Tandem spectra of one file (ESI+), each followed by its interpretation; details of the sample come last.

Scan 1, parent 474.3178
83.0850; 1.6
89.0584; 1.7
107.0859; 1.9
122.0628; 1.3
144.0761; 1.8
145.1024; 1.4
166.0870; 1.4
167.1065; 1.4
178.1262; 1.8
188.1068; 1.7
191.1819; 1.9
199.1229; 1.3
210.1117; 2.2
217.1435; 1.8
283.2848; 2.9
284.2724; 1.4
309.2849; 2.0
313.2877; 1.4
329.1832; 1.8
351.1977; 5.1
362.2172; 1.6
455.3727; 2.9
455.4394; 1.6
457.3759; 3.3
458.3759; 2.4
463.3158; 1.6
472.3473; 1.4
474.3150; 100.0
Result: By mass alone: 144.0761 C5H10N3O2+, 107.0859 C8H11+, 83.0850 C6H11+. RT = 7.6 min

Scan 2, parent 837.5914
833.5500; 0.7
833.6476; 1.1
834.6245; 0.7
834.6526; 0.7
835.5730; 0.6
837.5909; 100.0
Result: Tentative composition C42H86NaO14+. Another ion of the same compound would help confirm this. RT = 7.6 min

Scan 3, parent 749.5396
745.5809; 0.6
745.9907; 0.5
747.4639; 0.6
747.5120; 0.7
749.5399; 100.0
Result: Tentative composition C38H78NaO12+. Another ion of the same compound would help confirm this. RT = 7.6 min

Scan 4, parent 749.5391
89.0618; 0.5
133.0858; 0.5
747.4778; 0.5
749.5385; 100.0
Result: Tentative composition C38H78NaO12+. Another ion of the same compound would help confirm this. RT = 7.7 min

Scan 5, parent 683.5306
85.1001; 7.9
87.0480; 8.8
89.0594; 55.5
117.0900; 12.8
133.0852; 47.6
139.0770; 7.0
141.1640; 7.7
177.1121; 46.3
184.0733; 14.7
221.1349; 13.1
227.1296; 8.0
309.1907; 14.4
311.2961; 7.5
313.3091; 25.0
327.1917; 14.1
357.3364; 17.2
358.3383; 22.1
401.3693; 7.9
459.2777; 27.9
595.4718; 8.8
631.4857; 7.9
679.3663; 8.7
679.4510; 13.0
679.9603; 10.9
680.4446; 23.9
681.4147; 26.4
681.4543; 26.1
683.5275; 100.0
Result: Tentatively CCCCCCCCCCCCCCCCOCCOCCOCCOCCOCCOCCOCCOCCOCCOCCO or a related isomer (C36H74O11, [M+H]+). This scan alone may not settle the call. Confidence 0.62. RT = 7.7 min.
Annotated peaks: 85.1001: C6H13+; 89.0594: C4H9O2+; 117.0900: C6H13O2+; 133.0852: C6H13O3+; 141.1640: C10H21+; 184.0733: C9H12O4+•; 309.1907: C14H29O7+; 313.3091: C20H41O2+; 357.3364: C22H45O3+; 459.2777: C20H43O11+; 683.5275: C36H75O11+ precursor
Chance of each structure for C36H74O11 [M+H]+: CCCCCCCCCCCCCCCCOCCOCCOCCOCCOCCOCCOCCOCCOCCOCCO: 0.62; not listed: 0.38

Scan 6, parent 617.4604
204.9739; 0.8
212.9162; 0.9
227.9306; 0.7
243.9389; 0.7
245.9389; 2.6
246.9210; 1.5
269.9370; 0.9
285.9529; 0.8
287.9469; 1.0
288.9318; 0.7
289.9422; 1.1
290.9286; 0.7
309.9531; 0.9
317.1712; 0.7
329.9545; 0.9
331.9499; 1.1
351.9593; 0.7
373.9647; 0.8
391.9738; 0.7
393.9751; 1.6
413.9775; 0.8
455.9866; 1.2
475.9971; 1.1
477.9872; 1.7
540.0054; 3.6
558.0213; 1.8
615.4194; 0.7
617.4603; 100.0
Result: Tentative composition C32H66NaO9+. Another ion of the same compound would help confirm this. RT = 7.7 min

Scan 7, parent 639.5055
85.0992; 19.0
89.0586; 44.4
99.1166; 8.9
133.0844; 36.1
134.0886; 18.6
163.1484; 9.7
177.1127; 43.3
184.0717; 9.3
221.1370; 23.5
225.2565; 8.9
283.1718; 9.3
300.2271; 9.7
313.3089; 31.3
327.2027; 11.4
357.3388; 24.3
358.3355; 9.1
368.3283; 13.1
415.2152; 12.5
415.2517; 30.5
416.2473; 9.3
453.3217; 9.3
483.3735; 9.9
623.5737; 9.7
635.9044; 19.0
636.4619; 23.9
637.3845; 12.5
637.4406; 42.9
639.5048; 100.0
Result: Tentative composition C34H71O10+. RT = 7.7 min

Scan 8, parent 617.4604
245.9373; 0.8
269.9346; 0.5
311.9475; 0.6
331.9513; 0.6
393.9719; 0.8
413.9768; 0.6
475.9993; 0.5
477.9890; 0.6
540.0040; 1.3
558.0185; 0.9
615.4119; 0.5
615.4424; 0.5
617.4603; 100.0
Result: Tentative composition C32H66NaO9+. Another ion of the same compound would help confirm this. RT = 7.7 min

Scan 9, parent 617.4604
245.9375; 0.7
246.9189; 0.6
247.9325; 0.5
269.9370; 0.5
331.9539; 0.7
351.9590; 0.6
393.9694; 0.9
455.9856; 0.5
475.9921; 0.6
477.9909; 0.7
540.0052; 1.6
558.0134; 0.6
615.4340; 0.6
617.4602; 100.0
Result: Tentative composition C32H66NaO9+. Another ion of the same compound would help confirm this. RT = 7.7 min

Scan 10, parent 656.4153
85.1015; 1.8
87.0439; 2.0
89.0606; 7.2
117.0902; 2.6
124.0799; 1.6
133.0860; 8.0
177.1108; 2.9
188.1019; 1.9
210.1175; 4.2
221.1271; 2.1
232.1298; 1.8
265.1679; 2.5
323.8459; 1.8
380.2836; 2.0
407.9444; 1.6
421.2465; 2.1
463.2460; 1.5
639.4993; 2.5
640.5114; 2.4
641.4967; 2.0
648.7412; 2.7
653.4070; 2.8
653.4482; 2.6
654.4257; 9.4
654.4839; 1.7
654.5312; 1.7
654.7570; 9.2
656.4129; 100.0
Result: By mass alone: 133.0860 C6H13O3+, 87.0439 C4H7O2+, 85.1015 C6H13+. RT = 7.7 min

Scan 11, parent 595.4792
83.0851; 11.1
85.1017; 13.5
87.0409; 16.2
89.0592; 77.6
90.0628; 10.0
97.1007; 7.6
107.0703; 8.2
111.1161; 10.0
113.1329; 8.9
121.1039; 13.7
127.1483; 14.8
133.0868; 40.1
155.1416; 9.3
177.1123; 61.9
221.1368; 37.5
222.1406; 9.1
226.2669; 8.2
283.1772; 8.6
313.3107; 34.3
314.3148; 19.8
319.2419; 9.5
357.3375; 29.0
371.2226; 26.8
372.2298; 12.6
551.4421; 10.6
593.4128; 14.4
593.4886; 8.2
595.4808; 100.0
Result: By mass alone: 127.1483 C9H19+, 113.1329 C8H17+, 111.1161 C8H15+, 107.0703 C4H11O3+, 97.1007 C7H13+, 89.0592 C4H9O2+, 85.1017 C6H13+, 83.0851 C6H11+. RT = 7.7 min

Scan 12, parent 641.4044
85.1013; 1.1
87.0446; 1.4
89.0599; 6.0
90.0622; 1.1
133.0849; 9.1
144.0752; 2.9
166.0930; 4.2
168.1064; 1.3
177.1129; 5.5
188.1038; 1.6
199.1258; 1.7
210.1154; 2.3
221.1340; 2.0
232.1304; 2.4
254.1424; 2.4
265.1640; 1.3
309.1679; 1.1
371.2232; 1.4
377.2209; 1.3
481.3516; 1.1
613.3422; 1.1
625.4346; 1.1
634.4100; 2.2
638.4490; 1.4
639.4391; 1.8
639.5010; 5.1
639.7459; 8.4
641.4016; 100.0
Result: Tentative composition C36H58NaO8+. This scan alone may not settle the call. RT = 7.7 min

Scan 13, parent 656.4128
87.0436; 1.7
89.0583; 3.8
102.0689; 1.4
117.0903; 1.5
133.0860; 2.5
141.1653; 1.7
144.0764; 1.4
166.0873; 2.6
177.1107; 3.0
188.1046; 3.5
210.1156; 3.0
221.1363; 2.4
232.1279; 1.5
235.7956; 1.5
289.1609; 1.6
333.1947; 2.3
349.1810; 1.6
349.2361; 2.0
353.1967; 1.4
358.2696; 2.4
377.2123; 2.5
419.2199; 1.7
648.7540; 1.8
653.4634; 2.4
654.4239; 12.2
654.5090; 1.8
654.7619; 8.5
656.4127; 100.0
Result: By mass alone: 144.0764 C5H10N3O2+, 133.0860 C6H13O3+, 87.0436 C4H7O2+. RT = 7.7 min

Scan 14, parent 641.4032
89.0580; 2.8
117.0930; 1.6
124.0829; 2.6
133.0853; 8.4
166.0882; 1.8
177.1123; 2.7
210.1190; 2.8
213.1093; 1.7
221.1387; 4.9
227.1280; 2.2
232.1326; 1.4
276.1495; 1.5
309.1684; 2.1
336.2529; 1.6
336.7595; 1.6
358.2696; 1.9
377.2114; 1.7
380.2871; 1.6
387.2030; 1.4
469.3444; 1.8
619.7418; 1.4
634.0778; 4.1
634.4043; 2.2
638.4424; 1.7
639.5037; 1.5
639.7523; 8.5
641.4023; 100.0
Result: Tentative composition C36H58NaO8+. RT = 7.8 min

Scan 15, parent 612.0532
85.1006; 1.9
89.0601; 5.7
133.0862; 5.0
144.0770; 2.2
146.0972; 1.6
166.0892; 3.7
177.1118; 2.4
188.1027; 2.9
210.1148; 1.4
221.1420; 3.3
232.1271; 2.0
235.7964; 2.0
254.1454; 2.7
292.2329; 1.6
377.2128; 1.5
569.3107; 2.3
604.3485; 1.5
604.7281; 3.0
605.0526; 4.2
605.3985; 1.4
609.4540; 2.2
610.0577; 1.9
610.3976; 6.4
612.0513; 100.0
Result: By mass alone: 133.0862 C6H13O3+, 89.0601 C4H9O2+, 85.1006 C6H13+. RT = 7.8 min

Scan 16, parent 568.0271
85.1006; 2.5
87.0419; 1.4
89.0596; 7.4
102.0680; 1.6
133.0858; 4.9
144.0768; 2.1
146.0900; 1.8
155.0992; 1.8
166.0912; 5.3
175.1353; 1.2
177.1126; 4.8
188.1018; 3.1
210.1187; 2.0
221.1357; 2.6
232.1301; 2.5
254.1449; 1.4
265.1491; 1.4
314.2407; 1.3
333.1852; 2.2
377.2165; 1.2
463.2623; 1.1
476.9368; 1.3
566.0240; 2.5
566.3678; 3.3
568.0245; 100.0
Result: By mass alone: 133.0858 C6H13O3+, 89.0596 C4H9O2+, 85.1006 C6H13+. RT = 7.8 min

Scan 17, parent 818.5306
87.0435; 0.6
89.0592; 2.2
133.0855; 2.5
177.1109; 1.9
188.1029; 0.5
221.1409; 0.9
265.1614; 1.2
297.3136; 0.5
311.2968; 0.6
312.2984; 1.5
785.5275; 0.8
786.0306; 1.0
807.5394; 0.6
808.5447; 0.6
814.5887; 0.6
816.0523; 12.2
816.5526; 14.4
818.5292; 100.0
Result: Tentative composition C46H77NO9P+. This scan alone may not settle the call. RT = 7.8 min

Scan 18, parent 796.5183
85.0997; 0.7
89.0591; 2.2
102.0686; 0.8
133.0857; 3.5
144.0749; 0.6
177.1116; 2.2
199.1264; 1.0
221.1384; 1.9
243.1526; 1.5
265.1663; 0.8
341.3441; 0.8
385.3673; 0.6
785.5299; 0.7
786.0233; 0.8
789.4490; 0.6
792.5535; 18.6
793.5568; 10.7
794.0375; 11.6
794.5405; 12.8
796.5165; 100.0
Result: By mass alone: 133.0857 C6H13O3+, 89.0591 C4H9O2+. RT = 7.8 min

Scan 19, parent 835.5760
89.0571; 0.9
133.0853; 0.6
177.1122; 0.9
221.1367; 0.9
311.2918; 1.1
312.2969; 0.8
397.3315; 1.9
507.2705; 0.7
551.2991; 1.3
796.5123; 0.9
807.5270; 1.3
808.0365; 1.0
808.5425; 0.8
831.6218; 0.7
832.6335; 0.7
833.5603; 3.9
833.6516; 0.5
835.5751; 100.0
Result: Tentative composition C42H84NaO14+. Another ion of the same compound would help confirm this. RT = 7.8 min
